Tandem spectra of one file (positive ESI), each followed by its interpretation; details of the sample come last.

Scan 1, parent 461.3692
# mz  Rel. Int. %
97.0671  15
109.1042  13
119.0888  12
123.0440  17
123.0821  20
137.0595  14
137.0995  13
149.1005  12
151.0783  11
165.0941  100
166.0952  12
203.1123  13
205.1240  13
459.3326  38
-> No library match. No formula scored well. Elutes at 7.2 min.

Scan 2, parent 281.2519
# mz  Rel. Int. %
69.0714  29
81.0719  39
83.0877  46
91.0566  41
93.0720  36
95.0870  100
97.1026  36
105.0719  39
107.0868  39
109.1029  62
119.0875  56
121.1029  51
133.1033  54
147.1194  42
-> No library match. No formula scored well. By mass alone: 69.0714 C5H9+. Elutes at 7.2 min.

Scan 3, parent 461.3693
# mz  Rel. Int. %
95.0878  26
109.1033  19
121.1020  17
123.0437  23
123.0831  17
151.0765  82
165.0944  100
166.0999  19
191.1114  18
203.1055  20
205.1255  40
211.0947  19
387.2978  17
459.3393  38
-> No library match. No formula scored well. By mass alone: 121.1020 C9H13+. Elutes at 7.3 min.

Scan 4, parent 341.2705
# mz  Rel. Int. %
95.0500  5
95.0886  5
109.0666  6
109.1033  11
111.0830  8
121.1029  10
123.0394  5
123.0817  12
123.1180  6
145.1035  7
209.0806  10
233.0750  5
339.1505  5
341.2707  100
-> Best ion formula, uncertain: C20H37O4+. A better scan would help confirm this. Elutes at 7.4 min.

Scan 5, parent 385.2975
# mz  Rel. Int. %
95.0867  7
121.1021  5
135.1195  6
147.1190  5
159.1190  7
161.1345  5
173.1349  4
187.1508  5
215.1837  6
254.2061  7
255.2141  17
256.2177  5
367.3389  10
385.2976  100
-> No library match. No formula scored well. By mass alone: 121.1021 C9H13+, 95.0867 C7H11+. Elutes at 7.5 min.

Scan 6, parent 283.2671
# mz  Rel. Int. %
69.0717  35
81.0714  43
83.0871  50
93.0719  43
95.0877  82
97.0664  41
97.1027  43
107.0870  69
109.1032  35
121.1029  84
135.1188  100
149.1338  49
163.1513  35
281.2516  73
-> Best ion formula, uncertain: C18H35O2+. Much of the strong signal is not assigned to this ion. Elutes at 7.6 min.

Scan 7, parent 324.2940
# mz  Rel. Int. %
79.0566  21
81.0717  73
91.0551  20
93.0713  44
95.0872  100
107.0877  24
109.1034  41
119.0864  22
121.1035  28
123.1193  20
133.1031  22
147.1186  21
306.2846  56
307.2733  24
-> Best ion formula, uncertain: C20H38NO2+. Elutes at 7.6 min.

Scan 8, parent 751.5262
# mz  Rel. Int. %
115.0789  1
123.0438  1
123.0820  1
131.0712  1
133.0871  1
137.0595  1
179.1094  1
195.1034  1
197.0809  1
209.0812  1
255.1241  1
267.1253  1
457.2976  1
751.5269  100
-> Best ion formula, uncertain: C37H76NaO13+. This ion alone may not settle the call. Elutes at 7.7 min.
Annotated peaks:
123.0438 = C7H7O2+
131.0712 = C6H11O3+
133.0871 = C6H13O3+
195.1034 = C11H15O3+
209.0812 = C11H13O4+
255.1241 = C13H19O5+
267.1253 = C14H19O5+
751.5269 = C37H76NaO13+ (precursor)

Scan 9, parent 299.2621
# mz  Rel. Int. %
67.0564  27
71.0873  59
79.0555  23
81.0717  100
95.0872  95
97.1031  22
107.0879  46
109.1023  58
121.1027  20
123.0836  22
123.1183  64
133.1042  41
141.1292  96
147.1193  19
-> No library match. No formula scored well. By mass alone: 141.1292 C9H17O+, 123.1183 C9H15+, 95.0872 C7H11+, 79.0555 C6H7+. Elutes at 7.8 min.

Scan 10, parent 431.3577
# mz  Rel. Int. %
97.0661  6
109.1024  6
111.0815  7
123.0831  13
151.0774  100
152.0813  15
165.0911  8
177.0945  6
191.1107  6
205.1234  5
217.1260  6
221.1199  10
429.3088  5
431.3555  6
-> Best ion formula, uncertain: C28H47O3+. Much of the strong signal is not assigned to this ion. Elutes at 7.9 min.

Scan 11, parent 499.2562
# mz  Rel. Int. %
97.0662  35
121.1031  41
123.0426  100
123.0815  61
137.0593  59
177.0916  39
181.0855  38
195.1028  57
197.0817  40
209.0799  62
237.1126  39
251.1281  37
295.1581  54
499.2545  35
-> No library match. No formula scored well. By mass alone: 97.0662 C6H9O+. Elutes at 7.9 min.

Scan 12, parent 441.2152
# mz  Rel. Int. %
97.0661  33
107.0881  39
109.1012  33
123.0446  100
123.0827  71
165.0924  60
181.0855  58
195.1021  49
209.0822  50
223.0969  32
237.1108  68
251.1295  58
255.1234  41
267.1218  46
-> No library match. No formula scored well. By mass alone: 97.0661 C6H9O+. Elutes at 8.0 min.

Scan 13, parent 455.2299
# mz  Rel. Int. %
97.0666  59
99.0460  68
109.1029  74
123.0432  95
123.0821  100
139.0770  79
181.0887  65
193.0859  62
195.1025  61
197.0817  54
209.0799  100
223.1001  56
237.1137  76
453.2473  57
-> Ion C21H36NaO9+, likely [M+Na]+ of C21H36O9; structure open. A better scan would help confirm this. Elutes at 8.1 min.
Annotated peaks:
97.0666 = C6H9O+
109.1029 = C8H13+
139.0770 = C8H11O2+
195.1025 = C11H15O3+
197.0817 = C10H13O4+
237.1137 = C13H17O4+

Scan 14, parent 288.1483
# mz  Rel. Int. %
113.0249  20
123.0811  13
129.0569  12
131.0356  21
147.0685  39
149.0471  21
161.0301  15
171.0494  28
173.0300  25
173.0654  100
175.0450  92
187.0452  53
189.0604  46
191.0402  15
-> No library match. No formula scored well. By mass alone: 113.0249 C5H5O3+. Elutes at 8.3 min.

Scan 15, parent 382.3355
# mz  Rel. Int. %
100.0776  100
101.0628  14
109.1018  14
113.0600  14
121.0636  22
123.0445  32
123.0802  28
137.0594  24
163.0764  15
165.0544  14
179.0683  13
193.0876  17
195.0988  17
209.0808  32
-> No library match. No formula scored well. By mass alone: 109.1018 C8H13+. Elutes at 8.3 min.

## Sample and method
Sample origin: Homo sapiens
Mass spectrometer: maXis
This injection: material: feces (swab extract); extract: 90% ethanol, resuspended in 50% methanol; method: C18 RP-UHPLC, positive ESI, Bruker maXis Impact HD
Data set: feeding study
Tags: human, fecal, swab wash test
Accession: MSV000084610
